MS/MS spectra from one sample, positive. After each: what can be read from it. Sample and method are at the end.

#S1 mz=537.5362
**>40%** 282.279 [C18H36NO+]
**10-40%** 281.295 [C18H37N2+],283.286
**<10%** 259.801,299.055,299.318,307.105,318.727
Result: [M+H]+ of C34H68N2O2; a weak lead is N-[2-(hexadecanoylamino)ethyl]hexadecanamide, CCCCCCCCCCCCCCCC(=O)NCCNC(=O)CCCCCCCCCCCCCCC or something close to it. Class: Fatty Acyls. Confidence 0.65. Retention 10.2 min.
Structure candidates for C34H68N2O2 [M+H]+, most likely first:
- N-[2-(hexadecanoylamino)ethyl]hexadecanamide, CCCCCCCCCCCCCCCC(=O)NCCNC(=O)CCCCCCCCCCCCCCC: 65%
- none of these: 35%

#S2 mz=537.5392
**>40%** 282.280 [C18H36NO+]
**10-40%** 281.295 [C18H37N2+],283.284,299.308 [C18H39N2O+]
**<10%** 282.228,299.276,300.309,363.788
Result: [M+H]+ of C34H68N2O2; a weak lead is N-[2-(hexadecanoylamino)ethyl]hexadecanamide, CCCCCCCCCCCCCCCC(=O)NCCNC(=O)CCCCCCCCCCCCCCC or something close to it. Class: Fatty Acyls. Confidence 0.68. Retention 10.2 min.
Structure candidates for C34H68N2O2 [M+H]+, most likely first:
- N-[2-(hexadecanoylamino)ethyl]hexadecanamide, CCCCCCCCCCCCCCCC(=O)NCCNC(=O)CCCCCCCCCCCCCCC: 68%
- none of these: 32%

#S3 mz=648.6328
**>40%** 264.270 [C18H34N+]
**10-40%** 252.264,265.279,282.276 [C18H36NO+]
**<10%** 81.075,96.079,180.186,184.076,233.217,283.295
Result: A weak lead: Cer 42:2;O2, C42H81NO3, [M+H]+. Confidence 0.57. Retention 10.2 min.

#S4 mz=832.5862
**>40%** 184.073
**10-40%** 283.999,322.021
**<10%** 146.981,185.077,227.126 [C12H19O4+],268.005,269.005,281.994,285.000,369.350,551.508 [C35H67O4+],649.503,771.489,773.514 [C45H74O8P+ loss of C3H9N],774.518,829.541,832.589 [C48H83NO8P+ (precursor)]
Result: C48H83NO8P+; most likely C48H82NO8P as [M+H]+. No structure assigned. Class: Glycerophospholipids. Confidence 0.84. Retention 10.3 min.

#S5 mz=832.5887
**>40%** 184.073
**10-40%** 268.006,283.998 [C10H7NO7P+]
**<10%** 137.057,146.982 [C4H4O4P+],185.079 [C9H13O4+],269.014,282.003,285.004,551.492,627.545,649.525,651.522,773.519 [C45H74O8P+ loss of C3H9N],774.515,786.261,830.584,832.579 [C48H83NO8P+ (precursor)]
Result: Probably PC 40:7, C48H82NO8P, as [M+H]+. Confidence 0.76. Retention 10.3 min.

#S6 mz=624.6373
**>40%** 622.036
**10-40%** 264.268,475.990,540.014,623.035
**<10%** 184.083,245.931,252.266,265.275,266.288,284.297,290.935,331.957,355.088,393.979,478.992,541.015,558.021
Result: Best ion formula, uncertain: C40H82NO3+. Some main peaks are unassigned, so the spectrum may be mixed. Retention 10.5 min.

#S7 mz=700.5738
**>40%** 264.267 [C18H34N+]
**10-40%** 265.274,370.353
**<10%** 97.107,121.103 [C9H13+],252.261,252.288,254.254,266.283 [C18H36N+],282.272,299.068,315.197,333.208 [C20H29O4+],339.303 [C25H39+],383.334 [C27H43O+],384.337,504.524,520.509 [C34H66NO2+]
Result: C40H78NO8+; most likely C40H77NO8 as [M+H]+. No structure assigned. Confidence 0.94. Retention 10.5 min.

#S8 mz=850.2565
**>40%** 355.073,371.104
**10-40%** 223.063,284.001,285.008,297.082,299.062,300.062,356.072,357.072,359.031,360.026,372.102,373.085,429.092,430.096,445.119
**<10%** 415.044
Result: Likely siloxane background ion. Confidence 0.95. Retention 10.7 min.

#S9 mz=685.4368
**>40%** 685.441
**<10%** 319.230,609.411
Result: [M+Na]+ of C42H63O4P, probably Tris(2,4-di-tert-butylphenyl)phosphate, CC(C)(C)c1ccc(OP(=O)(Oc2ccc(C(C)(C)C)cc2C(C)(C)C)Oc2ccc(C(C)(C)C)cc2C(C)(C)C)c(C(C)(C)C)c1. Class: Organic phosphoric acids and derivatives. This ion alone may not settle the call. Confidence 0.78. Retention 11.7 min.

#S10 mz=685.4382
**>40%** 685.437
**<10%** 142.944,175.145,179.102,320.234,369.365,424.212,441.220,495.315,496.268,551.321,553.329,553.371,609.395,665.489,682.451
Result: Best ion formula, uncertain: C42H63NaO4P+. This ion alone may not settle the call. Retention 11.8 min.

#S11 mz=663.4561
**>40%** 495.264 [C30H40O4P+],551.332 [C34H48O4P+]
**10-40%** 439.199 [C26H32O4P+],496.272,552.334,607.392 [C38H56O4P+ loss of C4H8],608.401,663.462
**<10%** 383.135,439.155,440.173,440.212,496.217,497.274,551.242,553.335,554.335,609.398
Result: [M+H]+ of C42H63O4P, probably Tris(2,4-di-tert-butylphenyl)phosphate, CC(C)(C)c1ccc(OP(=O)(Oc2ccc(C(C)(C)C)cc2C(C)(C)C)Oc2ccc(C(C)(C)C)cc2C(C)(C)C)c(C(C)(C)C)c1. Class: Organic phosphoric acids and derivatives. Confidence 0.84. Retention 11.8 min.
Structure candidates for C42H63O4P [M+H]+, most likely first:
- Tris(2,4-di-tert-butylphenyl)phosphate, CC(C)(C)c1ccc(OP(=O)(Oc2ccc(C(C)(C)C)cc2C(C)(C)C)Oc2ccc(C(C)(C)C)cc2C(C)(C)C)c(C(C)(C)C)c1: 84%
- none of these: 16%

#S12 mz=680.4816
**>40%** 495.264 [C30H40O4P+],551.332 [C34H48O4P+],552.336,607.388 [C38H56O4P+ loss of C4H11N],663.451 [C42H64O4P+ loss of NH3]
**10-40%** 439.194,496.271,608.396,609.401 [C38H58O4P+ loss of C4H9N],664.463
**<10%** 383.142 [C22H24O4P+],439.143,440.208,497.259,551.249,552.224,553.339,665.455
Result: [M+NH4]+ of C42H63O4P, probably Tris(2,4-di-tert-butylphenyl)phosphate, CC(C)(C)c1ccc(OP(=O)(Oc2ccc(C(C)(C)C)cc2C(C)(C)C)Oc2ccc(C(C)(C)C)cc2C(C)(C)C)c(C(C)(C)C)c1. Class: Organic phosphoric acids and derivatives. Confidence 0.82. Retention 11.8 min.
Structure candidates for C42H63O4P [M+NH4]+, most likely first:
- Tris(2,4-di-tert-butylphenyl)phosphate, CC(C)(C)c1ccc(OP(=O)(Oc2ccc(C(C)(C)C)cc2C(C)(C)C)Oc2ccc(C(C)(C)C)cc2C(C)(C)C)c(C(C)(C)C)c1: 82%
- none of these: 18%

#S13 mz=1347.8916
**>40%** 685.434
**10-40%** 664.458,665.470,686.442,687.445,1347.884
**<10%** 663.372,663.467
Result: Best ion formula, uncertain: C84H126NaO8P2+. This ion alone may not settle the call. Some main peaks are unassigned, so the spectrum may be mixed. Retention 11.8 min.

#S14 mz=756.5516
**>40%** 184.073
**10-40%** 146.981,389.196,573.496
**<10%** 83.084,86.093,370.361,387.182,389.150,390.198,391.158,391.207,551.422,551.501 [C35H67O4+],574.490,575.508 [C37H67O4+],697.504,756.550 [C42H79NO8P+ (precursor)]
Result: Probably PC 34:3, C42H78NO8P, as [M+H]+. Confidence 0.80. Retention 12.3 min.

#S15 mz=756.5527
**>40%** 184.074
**10-40%** 146.982 [C4H4O4P+],389.197
**<10%** 86.100,95.085 [C7H11+],111.120,123.116 [C9H15+],161.130,243.146,247.138,391.228,392.211,441.236,551.521,573.510,697.502
Result: C42H79NO8P+; most likely C42H78NO8P as [M+H]+. No structure assigned. Class: Glycerophospholipids. Confidence 0.82. Retention 12.3 min.

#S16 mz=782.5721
**>40%** 146.981 [C2H5NaO4P+],184.075
**10-40%** 577.508,597.487,599.502,600.502,782.571 [C42H82NNaO8P+ (precursor)]
**<10%** 86.098 [C5H12N+],147.986,185.075,386.176,598.499,599.460,721.488,723.431,723.486 [C39H73NaO8P+ loss of C3H9N],725.510 [C39H75NaO8P+ loss of C3H7N],780.544
Result: Best ion formula, uncertain: C42H82NNaO8P+. This ion alone may not settle the call. Confidence 0.72. Retention 12.5 min.

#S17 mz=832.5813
**>40%** 184.074,207.998
**10-40%** 146.981,185.087,627.535 [C41H71O4+],649.517,650.525,651.528,773.514 [C45H74O8P+ loss of C3H9N]
**<10%** 119.080,184.039 [C11H6NO2+],283.990,341.305 [C21H41O3+],647.484,652.539,747.491 [C43H72O8P+ loss of C5H11N],774.507 [C44H73NO8P+ loss of C4H10],832.578 [C48H83NO8P+ (precursor)]
Result: Probably PC 40:7, C48H82NO8P, as [M+H]+. Confidence 0.76. Retention 13.2 min.

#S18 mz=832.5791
**>40%** 184.072
**10-40%** 146.977,207.995,832.577 [C48H83NO8P+ (precursor)]
**<10%** 79.069,86.096,124.997,185.077,189.973,398.268,599.443,627.534 [C41H71O4+],649.513,650.514,651.535,771.494,773.510 [C45H74O8P+ loss of C3H9N],830.551
Result: C48H83NO8P+; most likely C48H82NO8P as [M+H]+. No structure assigned. Confidence 0.79. Retention 13.2 min.

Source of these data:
Species: Mus musculus
Acquired on: maXis
Study design: Blood samples from antibiotic-treated mice were profiled by mass spectrometry.
This injection: material: blood; method: maXis qTOF
Data set: Antibiotic Mice blood 2.11.19
Tags: antibiotics
Repository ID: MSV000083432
